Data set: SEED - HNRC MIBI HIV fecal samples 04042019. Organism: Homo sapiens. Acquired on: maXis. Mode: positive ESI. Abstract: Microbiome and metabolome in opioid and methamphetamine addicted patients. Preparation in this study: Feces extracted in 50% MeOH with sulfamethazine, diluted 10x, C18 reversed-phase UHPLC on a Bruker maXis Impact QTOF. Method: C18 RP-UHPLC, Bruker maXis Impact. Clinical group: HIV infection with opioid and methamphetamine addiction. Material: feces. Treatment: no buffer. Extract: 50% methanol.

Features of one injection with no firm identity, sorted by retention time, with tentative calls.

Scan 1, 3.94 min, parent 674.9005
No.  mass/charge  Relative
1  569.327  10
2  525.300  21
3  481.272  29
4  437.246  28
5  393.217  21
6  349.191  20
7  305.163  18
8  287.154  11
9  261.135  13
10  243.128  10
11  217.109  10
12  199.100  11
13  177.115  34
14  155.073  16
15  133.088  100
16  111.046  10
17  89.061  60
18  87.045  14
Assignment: By mass alone: 89.061 C4H9O2+, 87.045 C4H7O2+. Often a marker: 89.061 (polyethylene glycol unit); isomers are possible.

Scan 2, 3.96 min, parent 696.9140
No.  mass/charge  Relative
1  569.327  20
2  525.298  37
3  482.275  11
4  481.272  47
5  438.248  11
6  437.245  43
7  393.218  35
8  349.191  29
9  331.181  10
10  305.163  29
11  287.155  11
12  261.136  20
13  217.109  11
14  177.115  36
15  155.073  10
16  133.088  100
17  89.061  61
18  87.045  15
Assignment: By mass alone: 89.061 C4H9O2+, 87.045 C4H7O2+. Often a marker: 89.061 (polyethylene glycol unit); isomers are possible.

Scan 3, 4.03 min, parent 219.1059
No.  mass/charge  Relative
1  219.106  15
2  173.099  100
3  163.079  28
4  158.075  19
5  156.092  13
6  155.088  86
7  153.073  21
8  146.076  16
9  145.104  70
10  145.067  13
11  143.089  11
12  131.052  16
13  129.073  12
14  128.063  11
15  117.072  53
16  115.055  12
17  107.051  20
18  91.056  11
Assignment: Mass differences fit CH2O2 to 173.099, CH2O2 + H2O to 155.088. Tentative formulas, best first: C10H19O3S+ 0.84. Top candidate: [M+H]+ of C10H18O3S. If C10H19O3S+: assigned ions: 173.099 C9H17OS+, 163.079 C7H15O2S+, 155.088 C9H15S+, 153.073 C9H13S+, 145.104 C8H17S+, 145.067 C7H13OS+, 143.089 C8H15S+, 131.052 C6H11OS+, 129.073 C7H13S+, 117.072 C6H13S+, 115.055 C9H7+, 107.051 C4H11OS+, 91.056 C4H11S+.

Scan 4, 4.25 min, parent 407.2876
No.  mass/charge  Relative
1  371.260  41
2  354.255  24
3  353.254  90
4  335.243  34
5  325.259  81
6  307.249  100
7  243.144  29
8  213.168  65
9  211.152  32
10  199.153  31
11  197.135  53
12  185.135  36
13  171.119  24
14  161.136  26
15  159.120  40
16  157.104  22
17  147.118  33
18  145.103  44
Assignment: Mass differences fit 3 H2O to 353.254.

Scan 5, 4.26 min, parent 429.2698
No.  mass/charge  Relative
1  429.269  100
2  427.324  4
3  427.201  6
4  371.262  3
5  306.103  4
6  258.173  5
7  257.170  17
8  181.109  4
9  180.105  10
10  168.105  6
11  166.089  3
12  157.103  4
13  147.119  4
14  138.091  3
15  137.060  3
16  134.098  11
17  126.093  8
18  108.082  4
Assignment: By mass alone: 108.082 C7H10N+.

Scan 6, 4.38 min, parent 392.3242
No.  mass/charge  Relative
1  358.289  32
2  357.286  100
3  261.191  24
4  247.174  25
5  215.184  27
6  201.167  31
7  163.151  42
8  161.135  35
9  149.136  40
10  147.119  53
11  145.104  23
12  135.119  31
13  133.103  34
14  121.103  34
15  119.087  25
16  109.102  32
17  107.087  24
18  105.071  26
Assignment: Mass differences fit H2O + NH3 to 357.286. By mass alone: 119.087 C9H11+, 109.102 C8H13+, 105.071 C8H9+.

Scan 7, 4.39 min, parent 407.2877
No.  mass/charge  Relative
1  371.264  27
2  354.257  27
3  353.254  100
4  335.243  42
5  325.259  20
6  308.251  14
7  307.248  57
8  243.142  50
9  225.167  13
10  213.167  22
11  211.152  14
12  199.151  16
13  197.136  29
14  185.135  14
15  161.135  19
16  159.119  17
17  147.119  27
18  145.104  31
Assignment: Mass differences fit 2 H2O to 371.264, 3 H2O to 353.254.

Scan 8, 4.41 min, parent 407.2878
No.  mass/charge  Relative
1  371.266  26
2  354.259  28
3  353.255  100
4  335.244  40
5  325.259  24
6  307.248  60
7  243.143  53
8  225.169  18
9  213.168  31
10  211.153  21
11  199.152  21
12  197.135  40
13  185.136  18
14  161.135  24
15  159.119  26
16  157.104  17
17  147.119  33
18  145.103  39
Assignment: Mass differences fit 2 H2O to 371.266, 3 H2O to 353.255.

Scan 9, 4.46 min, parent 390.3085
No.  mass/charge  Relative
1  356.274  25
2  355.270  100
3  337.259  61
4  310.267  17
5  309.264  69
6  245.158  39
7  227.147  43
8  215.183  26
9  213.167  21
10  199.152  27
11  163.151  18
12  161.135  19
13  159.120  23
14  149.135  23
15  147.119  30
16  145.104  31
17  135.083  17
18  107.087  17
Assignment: Mass differences fit H2O + NH3 to 355.270.

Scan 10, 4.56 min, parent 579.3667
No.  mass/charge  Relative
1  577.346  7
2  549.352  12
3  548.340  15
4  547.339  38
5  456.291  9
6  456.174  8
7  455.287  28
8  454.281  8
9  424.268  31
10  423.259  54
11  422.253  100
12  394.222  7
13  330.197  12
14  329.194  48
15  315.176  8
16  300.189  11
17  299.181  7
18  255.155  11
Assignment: Mass differences fit CH2O to 549.352, CH4O to 547.339.

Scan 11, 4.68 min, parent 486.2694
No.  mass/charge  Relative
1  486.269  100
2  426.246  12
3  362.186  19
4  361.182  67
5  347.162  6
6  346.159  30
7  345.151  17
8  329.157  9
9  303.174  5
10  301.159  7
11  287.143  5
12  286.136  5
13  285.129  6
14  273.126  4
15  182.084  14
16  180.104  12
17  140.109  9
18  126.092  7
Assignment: Mass differences fit C2H4O2 to 426.246. By mass alone: 126.092 C7H12NO+.

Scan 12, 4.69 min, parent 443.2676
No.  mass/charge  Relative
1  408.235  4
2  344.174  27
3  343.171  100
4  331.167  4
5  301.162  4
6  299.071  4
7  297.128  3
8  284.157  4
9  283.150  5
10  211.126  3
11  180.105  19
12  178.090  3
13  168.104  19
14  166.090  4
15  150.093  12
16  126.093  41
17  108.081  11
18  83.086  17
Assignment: By mass alone: 108.081 C7H10N+, 83.086 C6H11+.

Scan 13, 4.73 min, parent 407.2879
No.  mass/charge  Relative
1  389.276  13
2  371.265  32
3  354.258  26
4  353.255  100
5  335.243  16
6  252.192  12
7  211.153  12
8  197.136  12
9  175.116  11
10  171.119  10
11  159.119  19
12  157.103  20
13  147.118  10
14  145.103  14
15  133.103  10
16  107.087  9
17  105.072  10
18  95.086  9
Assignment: Mass differences fit H2O to 389.276, 2 H2O to 371.265, 3 H2O to 353.255. By mass alone: 95.086 C7H11+.

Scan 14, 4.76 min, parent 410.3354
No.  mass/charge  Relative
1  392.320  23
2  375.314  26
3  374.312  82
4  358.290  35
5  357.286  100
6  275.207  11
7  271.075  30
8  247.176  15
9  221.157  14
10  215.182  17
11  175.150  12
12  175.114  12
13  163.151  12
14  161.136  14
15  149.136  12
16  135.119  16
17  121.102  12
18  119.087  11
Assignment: Mass differences fit 2 H2O to 374.312. By mass alone: 121.102 C9H13+.

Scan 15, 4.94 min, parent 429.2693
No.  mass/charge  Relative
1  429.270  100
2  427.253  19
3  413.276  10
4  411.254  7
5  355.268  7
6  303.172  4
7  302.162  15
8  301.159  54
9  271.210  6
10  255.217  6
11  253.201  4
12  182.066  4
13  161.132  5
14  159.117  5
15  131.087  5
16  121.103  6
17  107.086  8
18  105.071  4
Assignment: Mass differences fit C2H2O3 to 355.268. By mass alone: 159.117 C12H15+, 107.086 C8H11+, 105.071 C8H9+.

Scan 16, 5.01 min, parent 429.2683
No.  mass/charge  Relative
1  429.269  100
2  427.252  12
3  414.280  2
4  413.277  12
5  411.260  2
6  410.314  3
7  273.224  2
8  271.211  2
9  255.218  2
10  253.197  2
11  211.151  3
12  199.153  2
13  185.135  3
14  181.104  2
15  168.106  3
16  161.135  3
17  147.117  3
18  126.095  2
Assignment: Mass differences fit H2O to 411.260. By mass alone: 147.117 C11H15+.

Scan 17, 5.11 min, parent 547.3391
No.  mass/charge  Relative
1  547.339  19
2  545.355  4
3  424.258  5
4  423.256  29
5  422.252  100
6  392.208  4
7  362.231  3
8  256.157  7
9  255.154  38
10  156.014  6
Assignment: Tentative formulas, best first: C30H47N2O7+ 0.08.

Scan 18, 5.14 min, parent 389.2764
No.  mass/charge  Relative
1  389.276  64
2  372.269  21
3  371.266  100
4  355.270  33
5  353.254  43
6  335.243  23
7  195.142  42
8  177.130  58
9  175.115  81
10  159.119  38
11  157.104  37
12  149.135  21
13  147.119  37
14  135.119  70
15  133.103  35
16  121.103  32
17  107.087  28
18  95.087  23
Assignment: Mass differences fit H2O to 371.266, 2 H2O to 353.254, 3 H2O to 335.243. By mass alone: 95.087 C7H11+.

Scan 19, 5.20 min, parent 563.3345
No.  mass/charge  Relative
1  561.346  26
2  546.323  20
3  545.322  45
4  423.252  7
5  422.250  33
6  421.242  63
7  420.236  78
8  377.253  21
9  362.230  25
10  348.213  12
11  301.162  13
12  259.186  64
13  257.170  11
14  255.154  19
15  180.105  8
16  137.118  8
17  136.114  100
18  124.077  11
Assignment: Mass differences fit H2O to 545.322. By mass alone: 124.077 C7H10NO+.

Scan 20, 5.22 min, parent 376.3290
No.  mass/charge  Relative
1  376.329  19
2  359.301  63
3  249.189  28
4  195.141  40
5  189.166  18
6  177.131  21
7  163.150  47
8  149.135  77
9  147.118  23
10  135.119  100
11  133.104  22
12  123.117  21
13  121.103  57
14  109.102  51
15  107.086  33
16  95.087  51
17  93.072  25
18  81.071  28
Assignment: Mass differences fit NH3 to 359.301. By mass alone: 123.117 C9H15+, 109.102 C8H13+, 107.086 C8H11+, 81.071 C6H9+.

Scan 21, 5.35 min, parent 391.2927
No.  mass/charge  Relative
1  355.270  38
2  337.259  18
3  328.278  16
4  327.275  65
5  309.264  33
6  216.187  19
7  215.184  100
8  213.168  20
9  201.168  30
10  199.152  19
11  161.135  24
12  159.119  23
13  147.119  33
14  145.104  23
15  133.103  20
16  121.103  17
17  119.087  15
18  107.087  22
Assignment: Mass differences fit 2 H2O to 355.270, 3 H2O to 337.259, CH2O2 + H2O to 327.275.

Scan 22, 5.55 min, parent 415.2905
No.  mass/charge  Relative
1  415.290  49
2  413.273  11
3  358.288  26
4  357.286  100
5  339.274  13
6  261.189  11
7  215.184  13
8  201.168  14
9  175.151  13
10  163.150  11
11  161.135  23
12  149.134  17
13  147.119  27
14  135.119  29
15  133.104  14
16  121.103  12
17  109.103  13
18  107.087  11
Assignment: By mass alone: 107.087 C8H11+.

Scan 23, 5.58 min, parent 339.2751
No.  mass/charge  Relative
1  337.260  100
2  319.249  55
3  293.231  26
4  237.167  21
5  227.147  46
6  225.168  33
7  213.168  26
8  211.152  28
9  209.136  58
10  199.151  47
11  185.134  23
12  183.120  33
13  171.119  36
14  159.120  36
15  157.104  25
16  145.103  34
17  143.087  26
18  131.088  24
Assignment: Mass differences fit C2H6O to 293.231.

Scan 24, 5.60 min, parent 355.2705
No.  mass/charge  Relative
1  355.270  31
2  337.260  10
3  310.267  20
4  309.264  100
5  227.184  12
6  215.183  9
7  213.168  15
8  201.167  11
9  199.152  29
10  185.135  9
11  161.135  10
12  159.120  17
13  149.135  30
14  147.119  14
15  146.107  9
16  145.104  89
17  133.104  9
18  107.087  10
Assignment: Mass differences fit H2O to 337.260, CH2O2 to 309.264. By mass alone: 107.087 C8H11+.

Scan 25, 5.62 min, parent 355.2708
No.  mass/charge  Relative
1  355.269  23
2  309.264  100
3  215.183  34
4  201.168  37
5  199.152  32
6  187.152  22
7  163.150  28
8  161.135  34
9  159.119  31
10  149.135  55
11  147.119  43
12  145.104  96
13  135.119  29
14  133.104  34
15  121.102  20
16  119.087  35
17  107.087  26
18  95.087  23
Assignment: Mass differences fit CH2O2 to 309.264. By mass alone: 121.102 C9H13+.
